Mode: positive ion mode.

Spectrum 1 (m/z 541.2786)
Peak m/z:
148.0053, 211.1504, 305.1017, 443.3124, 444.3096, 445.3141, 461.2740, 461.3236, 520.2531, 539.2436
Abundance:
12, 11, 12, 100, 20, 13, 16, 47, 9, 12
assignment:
-, -, -, C26H44NaO4+ (H2O4S lost), -, -, C25H42NaO4S+ (CH4O4 lost), C26H46NaO5+ (SO3 lost), -, -
Call: Likely formula C26H46O8S ([M+Na]+, ion C26H46NaO8S+). Likely class: Steroids and steroid derivatives. Confidence 0.78. Retention time: 4.3 min.

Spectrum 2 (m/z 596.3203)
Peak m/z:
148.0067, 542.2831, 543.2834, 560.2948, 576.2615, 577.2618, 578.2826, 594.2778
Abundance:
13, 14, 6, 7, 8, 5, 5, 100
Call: Composition C29H51NNaO8S+; not identified further. This scan alone may not settle the call. Some main peaks are unassigned, so the spectrum may be mixed. Retention time: 4.6 min.

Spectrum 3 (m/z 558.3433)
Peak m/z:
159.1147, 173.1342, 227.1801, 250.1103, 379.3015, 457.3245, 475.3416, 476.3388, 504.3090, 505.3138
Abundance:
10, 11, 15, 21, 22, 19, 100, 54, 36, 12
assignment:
-, C13H17+, C17H23+, -, -, -, -, -, -, -
Call: Ion formula probably C29H52NO7S+. Confidence 0.60. Retention time: 4.5 min.
Possible structures for C29H51NO7S [M+H]+ (probability): CC(CCCC(C)C1CCC2C3C(O)CC4CC(O)CCC4(C)C3CC(O)C12C)C(=O)NCCS(=O)(=O)O: 34%; CC(CCCC(C)C1CCC2C3C(O)CC4CC(O)CC(O)C4(C)C3CCC12C)C(=O)NCCS(=O)(=O)O: 4%; other: 62%

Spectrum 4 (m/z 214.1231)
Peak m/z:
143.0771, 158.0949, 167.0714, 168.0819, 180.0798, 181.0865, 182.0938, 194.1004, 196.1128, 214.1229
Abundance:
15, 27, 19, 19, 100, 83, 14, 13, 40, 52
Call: Neutral losses: H2O to 196.1128, C2H6O to 168.0819. Retention time: 5.8 min.

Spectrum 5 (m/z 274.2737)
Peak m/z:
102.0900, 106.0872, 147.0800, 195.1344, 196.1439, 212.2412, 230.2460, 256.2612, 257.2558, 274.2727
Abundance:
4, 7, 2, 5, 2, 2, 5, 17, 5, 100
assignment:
C5H12NO+, C4H12NO2+, -, -, -, -, C14H32NO+ (C2H4O lost), C16H34NO+ (H2O lost), -, C16H36NO2+ precursor
Call: Composition C16H36NO2+; not identified further. Confidence 0.92. Retention time: 4.7 min.
Possible structures (probability): Palmitic acid, CCCCCCCCCCCCCCCC(=O)O as [M+NH4]+: 23%; Lauryldiethanolamine, CCCCCCCCCCCCN(CCO)CCO as [M+H]+: 9%; other: 68%

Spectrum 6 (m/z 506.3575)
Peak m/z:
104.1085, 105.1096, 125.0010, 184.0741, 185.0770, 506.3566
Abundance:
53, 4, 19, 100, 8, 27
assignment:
C5H14NO+, -, C2H6O4P+, -, -, C26H53NO6P+ precursor
Call: Likely the lipid LPC O-18:2 (C26H52NO6P, [M+H]+). Confidence 0.70. Retention time: 5.8 min.

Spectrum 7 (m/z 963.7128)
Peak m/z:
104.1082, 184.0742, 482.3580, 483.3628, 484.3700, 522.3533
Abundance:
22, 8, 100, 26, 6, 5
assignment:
C5H14NO+, -, -, -, -, -
Call: Ion formula probably C48H105N2O12P2+. Confidence 0.89. Retention time: 6.0 min.

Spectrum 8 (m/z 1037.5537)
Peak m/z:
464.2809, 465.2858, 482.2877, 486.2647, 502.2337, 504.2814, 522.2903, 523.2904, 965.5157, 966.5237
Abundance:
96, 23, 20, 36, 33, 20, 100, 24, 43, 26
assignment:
-, -, -, -, -, -, -, -, -, C49H85KNO11S2+ (C3H5NO lost)
Call: Ion formula probably C52H90KN2O12S2+. This ion alone may not settle the call. Confidence 0.69. Retention time: 4.7 min.

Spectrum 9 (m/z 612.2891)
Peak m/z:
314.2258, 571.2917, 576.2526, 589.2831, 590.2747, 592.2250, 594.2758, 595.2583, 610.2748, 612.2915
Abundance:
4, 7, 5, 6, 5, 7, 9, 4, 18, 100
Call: Tentative formulas, best first: C32H42N3O9+ (score 0.19, explains 76%). Retention time: 4.5 min.

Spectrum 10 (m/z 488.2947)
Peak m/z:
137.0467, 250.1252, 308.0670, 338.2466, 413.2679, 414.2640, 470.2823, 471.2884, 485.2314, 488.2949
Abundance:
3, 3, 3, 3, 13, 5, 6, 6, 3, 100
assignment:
-, C17H16NO+, -, -, C24H38NaO4+ (C2H5NO2 lost), -, -, -, -, C26H43NNaO6+ precursor
Call: Likely formula C26H43NO6 ([M+Na]+, ion C26H43NNaO6+). Confidence 0.71. Retention time: 4.5 min.
Possible structures for C26H43NO6 [M+Na]+ (probability): glycocholic acid, CC(CCC(=O)NCC(=O)O)C1CCC2C3C(O)CC4CC(O)CCC4(C)C3CC(O)C12C: 9%; CC(CCC(=O)O)C1CCC2C3C(O)CC4CC(OC(=O)CN)CCC4(C)C3CC(O)C12C: 6%; CC(CCC(=O)NCC(=O)O)C1CCC2C3(O)CCC4CC(O)CCC4(C)C3CC(O)C12C: 4%; CC(CCC(=O)NCC(=O)O)C1CCC2C3CC(O)C4CC(O)CCC4(C)C3CC(O)C12C: 3%; other: 78%

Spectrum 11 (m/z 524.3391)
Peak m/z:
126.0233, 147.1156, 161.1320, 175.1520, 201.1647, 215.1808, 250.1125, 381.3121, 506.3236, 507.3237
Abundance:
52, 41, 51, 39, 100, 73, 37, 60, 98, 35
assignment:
C2H8NO3S+, C11H15+, C12H17+, C10H23S+, C15H21+, -, C10H20NO4S+, C27H41O+, -, -
Call: [M+H-H2O]+ of C29H51NO6S; a weak lead is 3alpha,7alpha-dihydroxy-5beta-cholestan-26-oyl taurine, CC(CCCC(C)C1CCC2C3C(O)CC4CC(O)CCC4(C)C3CCC12C)C(=O)NCCS(=O)(=O)O or something close to it. Confidence 0.51. Retention time: 5.3 min.
Possible structures for C29H51NO6S [M+H-H2O]+ (probability): 3alpha,7alpha-dihydroxy-5beta-cholestan-26-oyl taurine, CC(CCCC(C)C1CCC2C3C(O)CC4CC(O)CCC4(C)C3CCC12C)C(=O)NCCS(=O)(=O)O: 41%; other: 59%

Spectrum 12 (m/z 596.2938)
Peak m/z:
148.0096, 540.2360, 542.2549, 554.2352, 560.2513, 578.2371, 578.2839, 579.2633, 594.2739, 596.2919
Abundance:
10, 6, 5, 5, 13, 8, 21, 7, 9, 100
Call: Neutral losses: H2O to 578.2839, C4H8 to 540.2360. Tentative formulas, best first: C30H43N3NaO8+ (score 0.29, explains 73%). Retention time: 4.4 min.

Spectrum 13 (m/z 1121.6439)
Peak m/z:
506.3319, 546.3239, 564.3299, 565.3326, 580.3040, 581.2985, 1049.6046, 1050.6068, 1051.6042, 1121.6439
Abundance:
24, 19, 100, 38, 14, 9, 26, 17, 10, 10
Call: Ion formula probably C58H102KN2O12S2+. This ion alone may not settle the call. Some main peaks are unassigned, so the spectrum may be mixed. Retention time: 5.5 min.

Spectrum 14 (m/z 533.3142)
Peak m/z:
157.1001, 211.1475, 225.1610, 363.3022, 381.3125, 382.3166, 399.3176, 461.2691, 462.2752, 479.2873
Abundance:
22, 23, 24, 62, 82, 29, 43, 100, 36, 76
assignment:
C12H13+, C16H19+, -, -, -, -, -, C27H41O4S+ (H8O4 lost), -, C27H43O5S+ (3 H2O lost)
Call: [M+H]+ of C27H48O8S; a weak lead is 5b-Cyprinol sulfate, CC(CCCC(CO)COS(=O)(=O)O)C1CCC2C3C(O)CC4CC(O)CCC4(C)C3CC(O)C12C or something close to it. Confidence 0.64. Retention time: 4.4 min.

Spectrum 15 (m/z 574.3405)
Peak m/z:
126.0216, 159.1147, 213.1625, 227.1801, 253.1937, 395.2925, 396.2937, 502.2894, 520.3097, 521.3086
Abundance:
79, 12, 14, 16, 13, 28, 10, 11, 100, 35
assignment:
C2H8NO3S+, -, C16H21+, C17H23+, C19H25+, C27H39O2+, -, C25H44NO7S+ (C4H8O lost), C29H46NO5S+ (3 H2O lost), -
Call: Likely formula C29H51NO8S ([M+H]+, ion C29H52NO8S+). Confidence 0.83. Retention time: 4.5 min.
Possible structures for C29H51NO8S [M+H]+ (probability): CC(CCCC(C)C1CC(O)C2C3CC(O)C4(O)CC(O)CCC4(C)C3CCC12C)C(=O)NCCS(=O)(=O)O: 6%; CC(CCCC(CO)C(=O)NCCS(=O)(=O)O)C1CCC2C3C(O)CC4CC(O)CCC4(C)C3CC(O)C12C (in silico): 6%; other: 88%

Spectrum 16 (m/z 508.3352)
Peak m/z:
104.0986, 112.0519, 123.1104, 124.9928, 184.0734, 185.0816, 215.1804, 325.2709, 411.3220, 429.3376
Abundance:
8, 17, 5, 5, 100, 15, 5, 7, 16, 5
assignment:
-, -, -, -, C5H15NO4P+, C9H13O4+, C16H23+, C20H37O3+, C21H48O5P+ (C4H3NO2 lost), -
Call: Tentatively the lipid LPC 17:1 (C25H50NO7P, [M+H]+). Confidence 0.59. Retention time: 5.8 min.

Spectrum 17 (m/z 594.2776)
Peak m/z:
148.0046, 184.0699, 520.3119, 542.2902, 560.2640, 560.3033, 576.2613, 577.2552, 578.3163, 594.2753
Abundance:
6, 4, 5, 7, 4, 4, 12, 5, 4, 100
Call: Neutral losses: NH3 to 577.2552. Retention time: 4.6 min.

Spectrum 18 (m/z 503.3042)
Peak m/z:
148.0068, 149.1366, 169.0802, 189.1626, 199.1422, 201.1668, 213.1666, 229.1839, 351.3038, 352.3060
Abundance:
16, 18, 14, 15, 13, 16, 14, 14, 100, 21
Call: Composition C26H47O7S+; not identified further. This scan alone may not settle the call. Some main peaks are unassigned, so the spectrum may be mixed. Retention time: 5.1 min.

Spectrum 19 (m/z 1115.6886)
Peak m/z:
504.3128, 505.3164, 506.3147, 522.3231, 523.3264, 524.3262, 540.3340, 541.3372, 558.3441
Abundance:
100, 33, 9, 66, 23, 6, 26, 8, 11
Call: Composition C58H103N2O14S2+; not identified further. Retention time: 4.9 min.

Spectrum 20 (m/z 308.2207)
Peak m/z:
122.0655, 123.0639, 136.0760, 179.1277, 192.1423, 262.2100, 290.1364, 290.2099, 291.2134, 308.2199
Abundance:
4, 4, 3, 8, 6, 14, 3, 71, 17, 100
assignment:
-, -, C8H10NO+, -, -, -, -, C18H28NO2+ (H2O lost), -, C18H30NO3+ precursor
Call: Likely formula C18H29NO3 ([M+H]+, ion C18H30NO3+). This scan alone may not settle the call. Confidence 0.71. Retention time: 4.0 min.
Possible structures for C18H29NO3 [M+H]+ (probability): O=C(O)CC1(CN2CC3(CCCCC3)CC2=O)CCCCC1: 25%; other: 75%

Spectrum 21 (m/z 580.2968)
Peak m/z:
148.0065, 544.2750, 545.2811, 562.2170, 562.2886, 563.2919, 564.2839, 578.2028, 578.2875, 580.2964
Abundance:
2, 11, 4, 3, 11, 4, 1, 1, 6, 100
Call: Neutral losses: H2O to 562.2886, 2 H2O to 544.2750. Retention time: 5.4 min.

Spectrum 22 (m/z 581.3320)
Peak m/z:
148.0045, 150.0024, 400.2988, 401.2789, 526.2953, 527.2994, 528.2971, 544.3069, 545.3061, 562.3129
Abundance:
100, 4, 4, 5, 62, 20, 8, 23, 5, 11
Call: Likely formula C29H51NO7S ([M+Na]+, ion C29H51NNaO7S+). What was isolated is the M+1 isotope of that ion. Confidence 0.73. Retention time: 4.9 min.

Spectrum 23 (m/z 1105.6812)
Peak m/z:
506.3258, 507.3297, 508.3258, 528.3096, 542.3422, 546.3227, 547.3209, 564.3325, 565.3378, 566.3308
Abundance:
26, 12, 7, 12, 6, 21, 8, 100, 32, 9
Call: Ion formula probably C58H102N2NaO12S2+. Some main peaks are unassigned, so the spectrum may be mixed. Retention time: 5.5 min.

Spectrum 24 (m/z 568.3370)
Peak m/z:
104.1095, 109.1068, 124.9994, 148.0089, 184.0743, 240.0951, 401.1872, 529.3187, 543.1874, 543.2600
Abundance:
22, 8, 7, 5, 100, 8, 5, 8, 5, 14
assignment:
-, -, C2H6O4P+, -, -, -, -, -, -, -
Call: Likely the lipid LPC 22:6 (C30H50NO7P, [M+H]+). Confidence 0.71. Retention time: 5.8 min.

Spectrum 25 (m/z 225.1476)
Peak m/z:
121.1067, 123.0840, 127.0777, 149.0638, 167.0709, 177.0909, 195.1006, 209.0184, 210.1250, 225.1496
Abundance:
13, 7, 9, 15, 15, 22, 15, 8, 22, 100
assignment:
-, -, -, -, C9H11O3+ (C4H10 lost), C11H13O2+ (C2H8O lost), C11H15O3+ (C2H6 lost), -, -, C13H21O3+ precursor
Call: Likely formula C13H20O3 ([M+H]+, ion C13H21O3+). This scan alone may not settle the call. Confidence 0.92. Retention time: 4.8 min.

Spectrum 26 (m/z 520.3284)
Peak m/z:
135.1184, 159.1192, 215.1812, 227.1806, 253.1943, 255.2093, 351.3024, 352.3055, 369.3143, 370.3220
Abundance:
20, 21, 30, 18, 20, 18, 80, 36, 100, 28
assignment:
C10H15+, C9H19S+, -, C17H23+, C19H25+, C19H27+, -, -, -, -
Call: Ion formula probably C26H50NO7S+. Confidence 0.60. Retention time: 5.2 min.

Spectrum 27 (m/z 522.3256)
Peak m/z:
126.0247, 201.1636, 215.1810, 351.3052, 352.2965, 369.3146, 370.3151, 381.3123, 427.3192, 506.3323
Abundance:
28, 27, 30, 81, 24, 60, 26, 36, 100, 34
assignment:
-, C15H21+, -, -, -, C26H41O+, -, C27H41O+, C28H43O3+ (CH5NO2S lost), -
Call: Ion formula probably C29H48NO5S+. This scan alone may not settle the call. Confidence 0.88. Retention time: 5.1 min.

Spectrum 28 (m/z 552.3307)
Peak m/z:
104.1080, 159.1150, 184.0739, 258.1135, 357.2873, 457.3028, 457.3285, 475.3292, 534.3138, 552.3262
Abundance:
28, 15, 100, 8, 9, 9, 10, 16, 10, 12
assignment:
C5H14NO+, -, C5H15NO4P+, C15H16NO3+, -, -, -, -, -, C26H51NO9P+ precursor
Call: Tentatively the lipid LPC 18:2;O2 (C26H50NO9P, [M+H]+). This scan alone may not settle the call. Confidence 0.69. Retention time: 4.5 min.

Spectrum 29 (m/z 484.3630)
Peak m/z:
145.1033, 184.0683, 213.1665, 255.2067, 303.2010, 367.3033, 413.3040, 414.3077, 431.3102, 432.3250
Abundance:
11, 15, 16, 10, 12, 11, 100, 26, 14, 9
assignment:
-, -, C16H21+, -, -, C26H39O+, C27H41O3+ (H9NO3 lost), -, -, -
Call: [M+NH4]+ of C27H46O6; a weak lead is CC(CCCC(CO)C(=O)O)C1CCC2C3C(O)CC4CC(O)CCC4(C)C3CC(O)C12C or something close to it. Confidence 0.61. Retention time: 5.2 min.
Possible structures for C27H46O6 [M+NH4]+ (probability): CC(CCCC(CO)C(=O)O)C1CCC2C3C(O)CC4CC(O)CCC4(C)C3CC(O)C12C: 22%; CC(CCC(O)C(C)C(=O)O)C1CCC2C3C(O)CC4CC(O)CCC4(C)C3CC(O)C12C: 13%; COCCOC(=O)CCC(C)C1CCC2C3C(O)CC4CC(O)CCC4(C)C3CC(O)C12C: 7%; CC(CC(O)CC(C)C1CCC2C3C(O)CC4CC(O)CCC4(C)C3CC(O)C12C)C(=O)O: 6%; CC(CCCC(C)C1CCC2C3C(O)C(O)C4CC(O)CCC4(C)C3CC(O)C12C)C(=O)O: 4%; other: 48%

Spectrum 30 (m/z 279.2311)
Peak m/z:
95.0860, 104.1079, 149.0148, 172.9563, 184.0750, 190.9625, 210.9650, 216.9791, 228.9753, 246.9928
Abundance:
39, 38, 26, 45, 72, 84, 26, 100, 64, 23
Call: By mass alone: 104.1079 C5H14NO+, 95.0860 C7H11+. Retention time: 6.0 min.

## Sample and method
Source given for the study: animalia
Mass spectrometer: maXis
Preparation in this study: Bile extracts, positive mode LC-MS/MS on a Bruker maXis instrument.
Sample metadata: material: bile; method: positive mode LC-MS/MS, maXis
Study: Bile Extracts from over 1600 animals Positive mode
